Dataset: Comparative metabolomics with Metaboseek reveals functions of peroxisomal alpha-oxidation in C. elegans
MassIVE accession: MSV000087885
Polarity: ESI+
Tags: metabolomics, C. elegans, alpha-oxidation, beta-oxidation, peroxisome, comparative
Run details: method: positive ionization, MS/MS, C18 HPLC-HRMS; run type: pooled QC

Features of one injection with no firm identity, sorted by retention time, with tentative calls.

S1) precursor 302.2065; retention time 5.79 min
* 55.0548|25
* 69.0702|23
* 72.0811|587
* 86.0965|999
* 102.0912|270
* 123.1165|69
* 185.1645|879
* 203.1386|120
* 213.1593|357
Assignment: Tentatively Ile-Val-Ala, CCC(C)C(N)C(=O)NC(C(=O)NC(C)C(=O)O)C(C)C or a related isomer (C14H27N3O4, [M+H]+).
Fragment ions: m/z 213.1593 C11H21N2O2+ (C3H7NO2 lost); m/z 203.1386 C9H19N2O3+ (C5H9NO lost); m/z 185.1645 C10H21N2O+ (C4H7NO3 lost); m/z 123.1165 C9H15+ (C5H13N3O4 lost); m/z 102.0912 C5H12NO+; m/z 86.0965 C5H12N+; m/z 72.0811 C4H10N+
Structure candidates for C14H27N3O4 [M+H]+, most likely first: Ile-Val-Ala, CCC(C)C(N)C(=O)NC(C(=O)NC(C)C(=O)O)C(C)C, p=0.24; Val-Ile-Ala, CCC(C)C(NC(=O)C(N)C(C)C)C(=O)NC(C)C(=O)O, p=0.04; Leu-Val-Ala, CC(C)CC(N)C(=O)NC(C(=O)NC(C)C(=O)O)C(C)C, p=0.03; not listed, p=0.69

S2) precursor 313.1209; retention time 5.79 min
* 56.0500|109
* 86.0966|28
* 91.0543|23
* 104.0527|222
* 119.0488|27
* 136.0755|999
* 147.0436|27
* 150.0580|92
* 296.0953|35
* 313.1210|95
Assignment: Likely Methionyl-tyrosine, CSCCC(N)C(=O)NC(Cc1ccc(O)cc1)C(=O)O or a close isomer (C14H20N2O4S, [M+H]+). Likely class: Carboxylic acids and derivatives.
Fragment ions: m/z 313.1210 precursor; m/z 150.0580 C5H12NO2S+ (C9H9NO2 lost); m/z 136.0755 C8H10NO+ (C6H11NO3S lost); m/z 104.0527 C4H10NS+; m/z 56.0500 C3H6N+
Structure candidates for C14H20N2O4S [M+H]+, most likely first: Methionyl-tyrosine, CSCCC(N)C(=O)NC(Cc1ccc(O)cc1)C(=O)O, p=0.73; Tyr-Met, CSCCC(NC(=O)C(N)Cc1ccc(O)cc1)C(=O)O, p=0.03; not listed, p=0.24

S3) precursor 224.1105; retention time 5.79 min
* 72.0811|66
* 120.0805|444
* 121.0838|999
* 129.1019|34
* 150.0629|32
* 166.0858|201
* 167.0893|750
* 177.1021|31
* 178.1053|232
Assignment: Composition C11H15N2O3+; not identified further. What was isolated is the M+1 isotope of that ion.

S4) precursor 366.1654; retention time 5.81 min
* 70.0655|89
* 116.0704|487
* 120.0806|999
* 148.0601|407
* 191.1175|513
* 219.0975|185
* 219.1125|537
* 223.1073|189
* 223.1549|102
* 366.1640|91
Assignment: Tentatively Ala-Phe-Glu, CC(N)C(=O)NC(Cc1ccccc1)C(=O)NC(CCC(=O)O)C(=O)O or a related isomer (C17H23N3O6, [M+H]+).
Fragment ions: m/z 366.1640 precursor; m/z 223.1073 C11H15N2O3+ (C6H9NO3 lost); m/z 219.1125 C12H15N2O2+ (C5H9NO4 lost); m/z 219.0975 C8H15N2O5+ (C9H9NO lost); m/z 191.1175 C11H15N2O+ (C6H9NO5 lost); m/z 148.0601 C5H10NO4+; m/z 120.0806 C8H10N+; m/z 116.0704 C5H10NO2+; m/z 70.0655 C4H8N+
Structure candidates for C17H23N3O6 [M+H]+, most likely first: Ala-Phe-Glu, CC(N)C(=O)NC(Cc1ccccc1)C(=O)NC(CCC(=O)O)C(=O)O, p=0.09; Phe-Ala-Glu, CC(NC(=O)C(N)Cc1ccccc1)C(=O)NC(CCC(=O)O)C(=O)O, p=0.08; not listed, p=0.83

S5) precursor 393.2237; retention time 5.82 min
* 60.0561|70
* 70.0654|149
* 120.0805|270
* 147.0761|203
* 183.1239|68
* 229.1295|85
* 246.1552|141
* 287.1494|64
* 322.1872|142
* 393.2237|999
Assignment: Ion C18H29N6O4+, likely [M+H]+ of C18H28N6O4; structure open.
Fragment ions: m/z 393.2237 precursor; m/z 322.1872 C15H24N5O3+ (C3H5NO lost); m/z 287.1494 C15H19N4O2+ (C3H10N2O2 lost); m/z 246.1552 C9H20N5O3+ (C9H9NO lost); m/z 229.1295 C9H17N4O3+ (C9H12N2O lost); m/z 183.1239 C8H15N4O+; m/z 147.0761 C5H11N2O3+; m/z 120.0805 C8H10N+; m/z 70.0654 C4H8N+
Structure candidates for C18H28N6O4 [M+H]+, most likely first: Phe-Ala-Arg, CC(NC(=O)C(N)Cc1ccccc1)C(=O)NC(CCCNC(=N)N)C(=O)O, p=0.16; Phe-Arg-Ala, CC(NC(=O)C(CCCN=C(N)N)NC(=O)C(N)Cc1ccccc1)C(=O)O, p=0.05; Ala-Arg-Phe, CC(N)C(=O)NC(CCCN=C(N)N)C(=O)NC(Cc1ccccc1)C(=O)O, p=0.04; CC(NC(=O)C(Cc1ccccc1)NC(=O)C(N)CCCN=C(N)N)C(=O)O, p=0.04; Arg-Ala-Phe, CC(NC(=O)C(N)CCCN=C(N)N)C(=O)NC(Cc1ccccc1)C(=O)O, p=0.03; not listed, p=0.68

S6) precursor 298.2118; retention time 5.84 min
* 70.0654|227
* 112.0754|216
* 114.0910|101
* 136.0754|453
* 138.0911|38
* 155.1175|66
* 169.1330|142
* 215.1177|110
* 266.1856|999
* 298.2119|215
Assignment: Mass differences fit CH4O to 266.1856. Ranked ion formulas (unconfirmed): C15H28N3O3+ (score 0.55, explains 76%). If C15H28N3O3+: peaks explained: 266.1856 C14H24N3O2+, 169.1330 C9H17N2O+, 155.1175 C8H15N2O+, 136.0754 C8H10NO+, 114.0910 C6H12NO+, 112.0754 C6H10NO+, 70.0654 C4H8N+. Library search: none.

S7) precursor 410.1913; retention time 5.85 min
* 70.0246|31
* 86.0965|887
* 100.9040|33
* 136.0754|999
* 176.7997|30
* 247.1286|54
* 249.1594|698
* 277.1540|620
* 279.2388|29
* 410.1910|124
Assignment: Ion C19H28N3O7+, likely [M+H]+ of C19H27N3O7; structure open. Likely class: Polypeptides.
Fragment ions: m/z 410.1910 precursor; m/z 277.1540 C15H21N2O3+ (C4H7NO4 lost); m/z 249.1594 C14H21N2O2+ (C5H7NO5 lost); m/z 247.1286 C10H19N2O5+ (C9H9NO2 lost); m/z 136.0754 C8H10NO+; m/z 86.0965 C5H12N+
Structure candidates for C19H27N3O7 [M+H]+, most likely first: Leu-Tyr-Asp, CC(C)CC(N)C(=O)NC(Cc1ccc(O)cc1)C(=O)NC(CC(=O)O)C(=O)O, p=0.13; Tyr-Leu-Asp, CC(C)CC(NC(=O)C(N)Cc1ccc(O)cc1)C(=O)NC(CC(=O)O)C(=O)O, p=0.04; not listed, p=0.83

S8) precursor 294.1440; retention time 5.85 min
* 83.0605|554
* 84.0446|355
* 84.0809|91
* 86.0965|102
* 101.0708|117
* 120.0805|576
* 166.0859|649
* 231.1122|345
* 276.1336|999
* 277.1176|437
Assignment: Tentatively Gln-Phe, NC(=O)CCC(N)C(=O)NC(Cc1ccccc1)C(=O)O or a related isomer (C14H19N3O4, [M+H]+). Likely class: Carboxylic acids and derivatives.
Fragment ions: m/z 277.1176 C14H17N2O4+ (NH3 lost); m/z 276.1336 C14H18N3O3+ (H2O lost); m/z 231.1122 C13H15N2O2+ (CH5NO2 lost); m/z 166.0859 C9H12NO2+ (C5H8N2O2 lost); m/z 120.0805 C8H10N+ (C6H10N2O4 lost); m/z 101.0708 C4H9N2O+ (C10H11NO3 lost); m/z 86.0965 C5H12N+; m/z 84.0809 C5H10N+; m/z 84.0446 C4H6NO+; m/z 83.0605 C4H7N2+
Structure candidates for C14H19N3O4 [M+H]+, most likely first: Gln-Phe, NC(=O)CCC(N)C(=O)NC(Cc1ccccc1)C(=O)O, p=0.69; not listed, p=0.31

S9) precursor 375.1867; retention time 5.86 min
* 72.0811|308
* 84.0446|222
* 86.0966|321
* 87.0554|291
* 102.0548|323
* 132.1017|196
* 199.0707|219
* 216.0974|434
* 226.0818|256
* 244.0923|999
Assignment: Tentatively Asn-Glu-Ile, CCC(C)C(NC(=O)C(CCC(=O)O)NC(=O)C(N)CC(N)=O)C(=O)O or a related isomer (C15H26N4O7, [M+H]+).
Fragment ions: m/z 244.0923 C9H14N3O5+ (C6H13NO2 lost); m/z 226.0818 C9H12N3O4+ (C6H15NO3 lost); m/z 216.0974 C8H14N3O4+ (C7H13NO3 lost); m/z 199.0707 C8H11N2O4+ (C7H16N2O3 lost); m/z 132.1017 C6H14NO2+; m/z 102.0548 C4H8NO2+; m/z 87.0554 C3H7N2O+; m/z 86.0966 C5H12N+; m/z 84.0446 C4H6NO+; m/z 72.0811 C4H10N+
Structure candidates for C15H26N4O7 [M+H]+, most likely first: Asn-Glu-Ile, CCC(C)C(NC(=O)C(CCC(=O)O)NC(=O)C(N)CC(N)=O)C(=O)O, p=0.34; Asn-Glu-Leu, CC(C)CC(NC(=O)C(CCC(=O)O)NC(=O)C(N)CC(N)=O)C(=O)O, p=0.03; not listed, p=0.63

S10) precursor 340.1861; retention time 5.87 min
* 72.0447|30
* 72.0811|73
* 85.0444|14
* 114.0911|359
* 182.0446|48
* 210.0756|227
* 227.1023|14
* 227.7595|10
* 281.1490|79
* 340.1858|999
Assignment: Best ion formula, uncertain: C16H26N3O5+.
Fragment ions: m/z 340.1858 precursor; m/z 281.1490 C14H21N2O4+ (C2H5NO lost); m/z 227.1023 C10H15N2O4+ (C6H11NO lost); m/z 210.0756 C10H12NO4+ (C6H14N2O lost); m/z 182.0446 C8H8NO4+ (C8H18N2O lost); m/z 114.0911 C6H12NO+; m/z 72.0811 C4H10N+; m/z 72.0447 C3H6NO+

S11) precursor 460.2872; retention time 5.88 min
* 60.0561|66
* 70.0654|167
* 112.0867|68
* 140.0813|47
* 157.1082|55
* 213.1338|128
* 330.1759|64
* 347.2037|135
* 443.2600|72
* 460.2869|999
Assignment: Mass differences fit NH3 to 443.2600. Small ions: 157.1082 C6H13N4O+, 140.0813 C6H10N3O+, 112.0867 C5H10N3+, 70.0654 C4H8N+. Often a marker: 70.0654 (proline immonium); isomers are possible. Ranked ion formulas (unconfirmed): C19H38N7O6+ (score 0.22, explains 67%). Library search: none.

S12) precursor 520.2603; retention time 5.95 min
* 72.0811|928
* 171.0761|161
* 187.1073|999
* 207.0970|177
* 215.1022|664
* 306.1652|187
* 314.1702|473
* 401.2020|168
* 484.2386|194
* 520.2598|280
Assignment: Best ion formula, uncertain: C21H38N5O10+.
Fragment ions: m/z 520.2598 precursor; m/z 484.2386 C21H34N5O8+ (2 H2O lost); m/z 401.2020 C17H29N4O7+ (C4H9NO3 lost); m/z 314.1702 C14H24N3O5+; m/z 306.1652 C12H24N3O6+; m/z 215.1022 C9H15N2O4+; m/z 207.0970 C7H15N2O5+; m/z 187.1073 C8H15N2O3+; m/z 171.0761 C7H11N2O3+; m/z 72.0811 C4H10N+

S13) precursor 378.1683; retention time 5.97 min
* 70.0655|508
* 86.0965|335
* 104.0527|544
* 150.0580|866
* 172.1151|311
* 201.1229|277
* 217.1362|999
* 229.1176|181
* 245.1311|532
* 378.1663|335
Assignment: Ion C15H28N3O6S+, likely [M+H]+ of C15H27N3O6S; structure open.
Fragment ions: m/z 378.1663 precursor; m/z 245.1311 C11H21N2O2S+ (C4H7NO4 lost); m/z 229.1176 C10H17N2O4+ (C5H11NO2S lost); m/z 217.1362 C10H21N2OS+ (C5H7NO5 lost); m/z 201.1229 C9H17N2O3+ (C6H11NO3S lost); m/z 172.1151 C9H18NS+; m/z 150.0580 C5H12NO2S+; m/z 104.0527 C4H10NS+; m/z 86.0965 C5H12N+; m/z 70.0655 C4H8N+
Structure candidates for C15H27N3O6S [M+H]+, most likely first: Met-Leu-Asp, CSCCC(N)C(=O)NC(CC(C)C)C(=O)NC(CC(=O)O)C(=O)O, p=0.08; Asp-Leu-Met, CSCCC(NC(=O)C(CC(C)C)NC(=O)C(N)CC(=O)O)C(=O)O, p=0.07; Val-Glu-Met, CSCCC(NC(=O)C(CCC(=O)O)NC(=O)C(N)C(C)C)C(=O)O, p=0.05; Ile-Asp-Met, CCC(C)C(N)C(=O)NC(CC(=O)O)C(=O)NC(CCSC)C(=O)O, p=0.05; Leu-Asp-Met, CSCCC(NC(=O)C(CC(=O)O)NC(=O)C(N)CC(C)C)C(=O)O, p=0.04; not listed, p=0.71

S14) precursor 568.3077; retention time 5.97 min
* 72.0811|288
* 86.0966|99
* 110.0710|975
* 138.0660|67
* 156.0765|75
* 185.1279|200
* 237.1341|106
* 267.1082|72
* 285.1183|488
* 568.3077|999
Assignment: Best ion formula, uncertain: C25H42N7O8+.
Fragment ions: m/z 568.3077 precursor; m/z 285.1183 C11H17N4O5+; m/z 267.1082 C11H15N4O4+; m/z 237.1341 C11H17N4O2+; m/z 185.1279 C9H17N2O2+; m/z 156.0765 C6H10N3O2+; m/z 138.0660 C6H8N3O+; m/z 110.0710 C5H8N3+; m/z 86.0966 C5H12N+; m/z 72.0811 C4H10N+

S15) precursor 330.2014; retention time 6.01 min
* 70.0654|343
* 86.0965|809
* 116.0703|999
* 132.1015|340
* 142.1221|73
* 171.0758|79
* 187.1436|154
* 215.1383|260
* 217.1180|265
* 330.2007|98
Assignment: Tentatively Ile-Thr-Pro, CCC(C)C(N)C(=O)NC(C(=O)N1CCCC1C(=O)O)C(C)O or a related isomer (C15H27N3O5, [M+H]+). Likely class: Carboxylic acids and derivatives.
Fragment ions: m/z 330.2007 precursor; m/z 217.1180 C9H17N2O4+ (C6H11NO lost); m/z 215.1383 C10H19N2O3+ (C5H9NO2 lost); m/z 187.1436 C9H19N2O2+ (C6H9NO3 lost); m/z 171.0758 C7H11N2O3+ (C8H17NO2 lost); m/z 142.1221 C8H16NO+ (C7H12N2O4 lost); m/z 132.1015 C6H14NO2+ (C9H14N2O3 lost); m/z 116.0703 C5H10NO2+; m/z 86.0965 C5H12N+; m/z 70.0654 C4H8N+
Structure candidates for C15H27N3O5 [M+H]+, most likely first: Ile-Thr-Pro, CCC(C)C(N)C(=O)NC(C(=O)N1CCCC1C(=O)O)C(C)O, p=0.09; Leu-Thr-Pro, CC(C)CC(N)C(=O)NC(C(=O)N1CCCC1C(=O)O)C(C)O, p=0.07; not listed, p=0.84

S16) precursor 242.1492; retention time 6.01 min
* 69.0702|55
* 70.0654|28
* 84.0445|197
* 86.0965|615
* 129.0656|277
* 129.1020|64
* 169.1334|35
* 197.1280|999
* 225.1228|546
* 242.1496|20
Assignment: Tentatively CC(C)CC1NC(=O)C(CCC(N)=O)NC1=O or a related isomer (C11H19N3O3, [M+H]+). Likely class: Carboxylic acids and derivatives.
Fragment ions: m/z 242.1496 precursor; m/z 225.1228 C11H17N2O3+ (NH3 lost); m/z 197.1280 C10H17N2O2+ (CH3NO lost); m/z 129.1020 C6H13N2O+ (C5H7NO2 lost); m/z 129.0656 C5H9N2O2+ (C6H11NO lost); m/z 86.0965 C5H12N+ (C6H8N2O3 lost); m/z 84.0445 C4H6NO+ (C7H14N2O2 lost); m/z 69.0702 C5H9+ (C6H11N3O3 lost)
Structure candidates for C11H19N3O3 [M+H]+, most likely first: CC(C)CC1NC(=O)C(CCC(N)=O)NC1=O, p=0.64; 3-(5-butan-2-yl-3,6-dioxopiperazin-2-yl)propanamide, CCC(C)C1NC(=O)C(CCC(N)=O)NC1=O (in silico), p=0.03; not listed, p=0.33

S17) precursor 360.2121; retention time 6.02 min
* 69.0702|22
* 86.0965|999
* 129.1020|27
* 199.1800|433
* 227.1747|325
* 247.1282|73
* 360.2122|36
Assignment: Ion C16H30N3O6+, likely [M+H]+ of C16H29N3O6; structure open.
Fragment ions: m/z 360.2122 precursor; m/z 247.1282 C10H19N2O5+ (C6H11NO lost); m/z 227.1747 C12H23N2O2+ (C4H7NO4 lost); m/z 199.1800 C11H23N2O+ (C5H7NO5 lost); m/z 86.0965 C5H12N+
Structure candidates for C16H29N3O6 [M+H]+, most likely first: Ile-Ile-Asp, CCC(C)C(N)C(=O)NC(C(=O)NC(CC(=O)O)C(=O)O)C(C)CC, p=0.11; Ile-Leu-Asp, CCC(C)C(N)C(=O)NC(CC(C)C)C(=O)NC(CC(=O)O)C(=O)O, p=0.09; Leu-Ile-Asp, CCC(C)C(NC(=O)C(N)CC(C)C)C(=O)NC(CC(=O)O)C(=O)O, p=0.08; Leu-Leu-Asp, CC(C)CC(N)C(=O)NC(CC(C)C)C(=O)NC(CC(=O)O)C(=O)O, p=0.06; not listed, p=0.66

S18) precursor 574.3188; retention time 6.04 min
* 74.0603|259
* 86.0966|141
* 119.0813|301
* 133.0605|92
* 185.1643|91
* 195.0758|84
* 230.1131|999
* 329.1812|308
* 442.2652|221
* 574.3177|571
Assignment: Small ions: 119.0813 C4H11N2O2+, 86.0966 C5H12N+, 74.0603 C3H8NO+. Formula: undetermined. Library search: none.

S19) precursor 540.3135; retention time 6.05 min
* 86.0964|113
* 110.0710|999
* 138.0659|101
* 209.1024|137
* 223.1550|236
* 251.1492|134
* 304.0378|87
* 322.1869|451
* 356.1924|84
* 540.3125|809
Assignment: Small ions: 138.0659 C6H8N3O+, 110.0710 C5H8N3+, 86.0964 C5H12N+. Often a marker: 110.0710 (histidine immonium); isomers are possible. Formula: undetermined. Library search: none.

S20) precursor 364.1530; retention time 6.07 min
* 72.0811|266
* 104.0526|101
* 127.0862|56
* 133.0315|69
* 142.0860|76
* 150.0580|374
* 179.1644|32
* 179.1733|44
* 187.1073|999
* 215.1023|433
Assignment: Tentatively Asp-Val-Met, CSCCC(NC(=O)C(NC(=O)C(N)CC(=O)O)C(C)C)C(=O)O or a related isomer (C14H25N3O6S, [M+H]+). Likely class: Polypeptides.
Fragment ions: m/z 215.1023 C9H15N2O4+ (C5H11NO2S lost); m/z 187.1073 C8H15N2O3+ (C6H11NO3S lost); m/z 150.0580 C5H12NO2S+; m/z 142.0860 C7H12NO2+; m/z 133.0315 C5H9O2S+; m/z 127.0862 C6H11N2O+; m/z 104.0526 C4H10NS+; m/z 72.0811 C4H10N+
Structure candidates for C14H25N3O6S [M+H]+, most likely first: Asp-Val-Met, CSCCC(NC(=O)C(NC(=O)C(N)CC(=O)O)C(C)C)C(=O)O, p=0.64; not listed, p=0.36

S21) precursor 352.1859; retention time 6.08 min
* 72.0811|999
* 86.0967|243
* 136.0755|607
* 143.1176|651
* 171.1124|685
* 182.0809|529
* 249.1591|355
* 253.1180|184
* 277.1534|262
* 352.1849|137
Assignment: Tentatively Val-Ala-Tyr, CC(NC(=O)C(N)C(C)C)C(=O)NC(Cc1ccc(O)cc1)C(=O)O or a related isomer (C17H25N3O5, [M+H]+). Likely class: Polypeptides.
Fragment ions: m/z 352.1849 precursor; m/z 277.1534 C15H21N2O3+ (C2H5NO2 lost); m/z 253.1180 C12H17N2O4+ (C5H9NO lost); m/z 249.1591 C14H21N2O2+ (C3H5NO3 lost); m/z 182.0809 C9H12NO3+ (C8H14N2O2 lost); m/z 171.1124 C8H15N2O2+ (C9H11NO3 lost); m/z 143.1176 C7H15N2O+; m/z 136.0755 C8H10NO+; m/z 86.0967 C5H12N+; m/z 72.0811 C4H10N+
Structure candidates for C17H25N3O5 [M+H]+, most likely first: Val-Ala-Tyr, CC(NC(=O)C(N)C(C)C)C(=O)NC(Cc1ccc(O)cc1)C(=O)O, p=0.52; not listed, p=0.48

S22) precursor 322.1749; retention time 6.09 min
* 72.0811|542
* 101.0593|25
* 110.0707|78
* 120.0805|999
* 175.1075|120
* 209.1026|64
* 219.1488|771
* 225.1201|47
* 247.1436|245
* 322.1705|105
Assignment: Likely Phe-Val-Gly, CC(C)C(NC(=O)C(N)Cc1ccccc1)C(=O)NCC(=O)O or a close isomer (C16H23N3O4, [M+H]+). Likely class: Polypeptides.
Fragment ions: m/z 247.1436 C14H19N2O2+ (C2H5NO2 lost); m/z 219.1488 C13H19N2O+ (C3H5NO3 lost); m/z 175.1075 C7H15N2O3+ (C9H9NO lost); m/z 120.0805 C8H10N+; m/z 110.0707 C5H8N3+; m/z 72.0811 C4H10N+
Structure candidates for C16H23N3O4 [M+H]+, most likely first: Phe-Val-Gly, CC(C)C(NC(=O)C(N)Cc1ccccc1)C(=O)NCC(=O)O, p=0.71; not listed, p=0.29

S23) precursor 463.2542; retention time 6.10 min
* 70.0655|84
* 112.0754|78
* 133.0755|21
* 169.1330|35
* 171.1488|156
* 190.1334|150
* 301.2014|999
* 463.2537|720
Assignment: Mass differences fit C6H10O5 to 301.2014. Ranked ion formulas (unconfirmed): C23H35N4O6+ (score 0.51, explains 97%). The first would be C23H34N4O6 as [M+H]+. If C23H35N4O6+: main product ions: 301.2014 C17H25N4O+, 190.1334 C11H16N3+, 171.1488 C9H19N2O+, 112.0754 C6H10NO+, 70.0655 C4H8N+. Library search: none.

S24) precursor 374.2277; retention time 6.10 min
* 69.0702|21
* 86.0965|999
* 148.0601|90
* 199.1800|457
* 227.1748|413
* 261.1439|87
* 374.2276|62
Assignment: Tentatively Ile-Ile-Glu, CCC(C)C(N)C(=O)NC(C(=O)NC(CCC(=O)O)C(=O)O)C(C)CC or a related isomer (C17H31N3O6, [M+H]+).
Fragment ions: m/z 374.2276 precursor; m/z 261.1439 C11H21N2O5+ (C6H11NO lost); m/z 227.1748 C12H23N2O2+ (C5H9NO4 lost); m/z 199.1800 C11H23N2O+ (C6H9NO5 lost); m/z 148.0601 C5H10NO4+; m/z 86.0965 C5H12N+
Structure candidates for C17H31N3O6 [M+H]+, most likely first: Ile-Ile-Glu, CCC(C)C(N)C(=O)NC(C(=O)NC(CCC(=O)O)C(=O)O)C(C)CC, p=0.16; Leu-Leu-Glu, CC(C)CC(N)C(=O)NC(CC(C)C)C(=O)NC(CCC(=O)O)C(=O)O, p=0.10; Ile-Leu-Glu, CCC(C)C(N)C(=O)NC(CC(C)C)C(=O)NC(CCC(=O)O)C(=O)O, p=0.07; Leu-Ile-Glu, CCC(C)C(NC(=O)C(N)CC(C)C)C(=O)NC(CCC(=O)O)C(=O)O, p=0.05; not listed, p=0.62

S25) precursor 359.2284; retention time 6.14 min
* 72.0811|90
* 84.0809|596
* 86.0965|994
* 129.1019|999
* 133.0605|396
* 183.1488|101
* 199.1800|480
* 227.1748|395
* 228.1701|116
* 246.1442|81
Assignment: Tentatively Ile-Leu-Asn, CCC(C)C(N)C(=O)NC(CC(C)C)C(=O)NC(CC(N)=O)C(=O)O or a related isomer (C16H30N4O5, [M+H]+). Likely class: Polypeptides.
Fragment ions: m/z 246.1442 C10H20N3O4+ (C6H11NO lost); m/z 228.1701 C11H22N3O2+ (C5H9NO3 lost); m/z 227.1748 C12H23N2O2+ (C4H8N2O3 lost); m/z 199.1800 C11H23N2O+ (C5H8N2O4 lost); m/z 183.1488 C10H19N2O+ (C6H12N2O4 lost); m/z 133.0605 C4H9N2O3+; m/z 129.1019 C6H13N2O+; m/z 86.0965 C5H12N+; m/z 84.0809 C5H10N+; m/z 72.0811 C4H10N+
Structure candidates for C16H30N4O5 [M+H]+, most likely first: Ile-Leu-Asn, CCC(C)C(N)C(=O)NC(CC(C)C)C(=O)NC(CC(N)=O)C(=O)O, p=0.05; Leu-Ile-Asn, CCC(C)C(NC(=O)C(N)CC(C)C)C(=O)NC(CC(N)=O)C(=O)O, p=0.04; Leu-Leu-Asn, CC(C)CC(N)C(=O)NC(CC(C)C)C(=O)NC(CC(N)=O)C(=O)O, p=0.04; Ile-Ile-Asn, CCC(C)C(N)C(=O)NC(C(=O)NC(CC(N)=O)C(=O)O)C(C)CC, p=0.03; not listed, p=0.84

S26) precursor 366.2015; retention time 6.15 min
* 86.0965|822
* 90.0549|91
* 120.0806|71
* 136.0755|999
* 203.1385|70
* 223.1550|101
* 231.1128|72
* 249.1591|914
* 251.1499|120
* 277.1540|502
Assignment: Tentatively Tyr-Leu-Ala, CC(C)CC(NC(=O)C(N)Cc1ccc(O)cc1)C(=O)NC(C)C(=O)O or a related isomer (C18H27N3O5, [M+H]+).
Fragment ions: m/z 277.1540 C15H21N2O3+ (C3H7NO2 lost); m/z 249.1591 C14H21N2O2+ (C4H7NO3 lost); m/z 231.1128 C13H15N2O2+ (C5H13NO3 lost); m/z 203.1385 C9H19N2O3+ (C9H9NO2 lost); m/z 136.0755 C8H10NO+; m/z 120.0806 C8H10N+; m/z 90.0549 C3H8NO2+; m/z 86.0965 C5H12N+
Structure candidates for C18H27N3O5 [M+H]+, most likely first: Tyr-Leu-Ala, CC(C)CC(NC(=O)C(N)Cc1ccc(O)cc1)C(=O)NC(C)C(=O)O, p=0.08; Tyr-Ile-Ala, CCC(C)C(NC(=O)C(N)Cc1ccc(O)cc1)C(=O)NC(C)C(=O)O, p=0.03; not listed, p=0.89

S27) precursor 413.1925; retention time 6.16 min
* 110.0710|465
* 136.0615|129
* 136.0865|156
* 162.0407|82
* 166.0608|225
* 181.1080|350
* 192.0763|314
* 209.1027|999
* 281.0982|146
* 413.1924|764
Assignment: Tentatively CC(N)C(=O)NC(Cc1cnc[nH]1)C(=O)NC(Cc1c[nH]c2ccccc12)C(=O)O or a related isomer (C20H24N6O4, [M+H]+). Likely class: Polypeptides.
Fragment ions: m/z 413.1924 precursor; m/z 281.0982 C10H13N6O4+ (C10H12 lost); m/z 209.1027 C9H13N4O2+; m/z 192.0763 C9H10N3O2+; m/z 181.1080 C8H13N4O+; m/z 166.0608 C7H8N3O2+; m/z 162.0407 C6H4N5O+; m/z 136.0865 C7H10N3+; m/z 136.0615 C5H6N5+; m/z 110.0710 C5H8N3+
Structure candidates for C20H24N6O4 [M+H]+, most likely first: CC(N)C(=O)NC(Cc1cnc[nH]1)C(=O)NC(Cc1c[nH]c2ccccc12)C(=O)O, p=0.64; not listed, p=0.36

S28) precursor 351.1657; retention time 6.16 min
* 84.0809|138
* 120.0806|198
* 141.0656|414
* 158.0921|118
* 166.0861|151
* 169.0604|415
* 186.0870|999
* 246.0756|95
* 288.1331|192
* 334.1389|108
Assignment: Likely Ala-Asn-Phe, CC(N)C(=O)NC(CC(N)=O)C(=O)NC(Cc1ccccc1)C(=O)O or a close isomer (C16H22N4O5, [M+H]+).
Fragment ions: m/z 334.1389 C16H20N3O5+ (NH3 lost); m/z 288.1331 C15H18N3O3+ (CH5NO2 lost); m/z 246.0756 C13H12NO4+ (C3H11N3O lost); m/z 186.0870 C7H12N3O3+ (C9H11NO2 lost); m/z 169.0604 C7H9N2O3+ (C9H14N2O2 lost); m/z 166.0861 C9H12NO2+ (C7H11N3O3 lost); m/z 158.0921 C6H12N3O2+ (C10H11NO3 lost); m/z 141.0656 C6H9N2O2+; m/z 120.0806 C8H10N+; m/z 84.0809 C5H10N+
Structure candidates for C16H22N4O5 [M+H]+, most likely first: Ala-Asn-Phe, CC(N)C(=O)NC(CC(N)=O)C(=O)NC(Cc1ccccc1)C(=O)O, p=0.76; not listed, p=0.24

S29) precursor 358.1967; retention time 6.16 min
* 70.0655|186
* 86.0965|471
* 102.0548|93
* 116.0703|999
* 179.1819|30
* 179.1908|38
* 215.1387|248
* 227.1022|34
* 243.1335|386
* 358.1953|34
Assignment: Tentatively Ile-Glu-Pro, CCC(C)C(N)C(=O)NC(CCC(=O)O)C(=O)N1CCCC1C(=O)O or a related isomer (C16H27N3O6, [M+H]+). Likely class: Carboxylic acids and derivatives.
Fragment ions: m/z 358.1953 precursor; m/z 243.1335 C11H19N2O4+ (C5H9NO2 lost); m/z 215.1387 C10H19N2O3+ (C6H9NO3 lost); m/z 116.0703 C5H10NO2+; m/z 102.0548 C4H8NO2+; m/z 86.0965 C5H12N+; m/z 70.0655 C4H8N+
Structure candidates for C16H27N3O6 [M+H]+, most likely first: Ile-Glu-Pro, CCC(C)C(N)C(=O)NC(CCC(=O)O)C(=O)N1CCCC1C(=O)O, p=0.26; Leu-Glu-Pro, CC(C)CC(N)C(=O)NC(CCC(=O)O)C(=O)N1CCCC1C(=O)O, p=0.08; not listed, p=0.66

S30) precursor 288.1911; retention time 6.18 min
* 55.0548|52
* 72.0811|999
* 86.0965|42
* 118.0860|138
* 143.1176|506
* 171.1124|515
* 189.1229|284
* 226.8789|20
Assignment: Tentatively Val-Ala-Val, CC(NC(=O)C(N)C(C)C)C(=O)NC(C(=O)O)C(C)C or a related isomer (C13H25N3O4, [M+H]+). Likely class: Polypeptides.
Fragment ions: m/z 189.1229 C8H17N2O3+ (C5H9NO lost); m/z 171.1124 C8H15N2O2+ (C5H11NO2 lost); m/z 143.1176 C7H15N2O+ (C6H11NO3 lost); m/z 118.0860 C5H12NO2+ (C8H14N2O2 lost); m/z 86.0965 C5H12N+; m/z 72.0811 C4H10N+; m/z 55.0548 C4H7+
Structure candidates for C13H25N3O4 [M+H]+, most likely first: Val-Ala-Val, CC(NC(=O)C(N)C(C)C)C(=O)NC(C(=O)O)C(C)C, p=0.53; not listed, p=0.47
